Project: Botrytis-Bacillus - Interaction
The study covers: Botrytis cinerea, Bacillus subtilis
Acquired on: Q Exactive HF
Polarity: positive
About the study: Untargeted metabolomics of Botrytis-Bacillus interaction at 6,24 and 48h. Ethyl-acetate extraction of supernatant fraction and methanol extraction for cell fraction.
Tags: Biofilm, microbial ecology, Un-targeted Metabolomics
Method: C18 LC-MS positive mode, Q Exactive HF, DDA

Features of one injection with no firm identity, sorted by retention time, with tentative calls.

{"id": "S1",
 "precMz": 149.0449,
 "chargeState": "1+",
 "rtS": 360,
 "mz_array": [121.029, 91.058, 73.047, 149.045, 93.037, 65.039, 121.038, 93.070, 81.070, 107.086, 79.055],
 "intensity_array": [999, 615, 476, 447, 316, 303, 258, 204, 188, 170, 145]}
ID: No annotation.

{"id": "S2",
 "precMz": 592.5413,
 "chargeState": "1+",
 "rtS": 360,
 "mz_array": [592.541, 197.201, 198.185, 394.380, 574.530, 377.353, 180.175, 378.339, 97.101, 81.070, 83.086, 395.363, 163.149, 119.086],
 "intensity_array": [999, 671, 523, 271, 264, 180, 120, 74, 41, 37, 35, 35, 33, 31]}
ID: Tentatively 1,14,27-triazacyclononatriacontane-2,15,28-trione, O=C1CCCCCCCCCCCNC(=O)CCCCCCCCCCCNC(=O)CCCCCCCCCCCN1 (C36H69N3O3, [M+H]+).
Ranked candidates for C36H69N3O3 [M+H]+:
1,14,27-triazacyclononatriacontane-2,15,28-trione, O=C1CCCCCCCCCCCNC(=O)CCCCCCCCCCCNC(=O)CCCCCCCCCCCN1 0.54
none of these 0.46
Peaks:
m/z 81.070 C6H9+
m/z 83.086 C6H11+
m/z 97.101 C7H13+
m/z 119.086 C9H11+
m/z 163.149 C12H19+
m/z 180.175 C12H22N+
m/z 197.201 C12H25N2+
m/z 198.185 C12H24NO+
m/z 377.353 C24H45N2O+
m/z 378.339 C24H44NO2+
m/z 394.380 C24H48N3O+
m/z 592.541 precursor

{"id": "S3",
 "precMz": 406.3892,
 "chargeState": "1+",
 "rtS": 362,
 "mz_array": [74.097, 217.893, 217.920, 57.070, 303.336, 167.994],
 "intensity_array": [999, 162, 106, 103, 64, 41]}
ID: Tentative composition C23H52NO4+. This scan alone may not settle the call.
Peaks:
m/z 57.070 C4H9+
m/z 74.097 C4H12N+
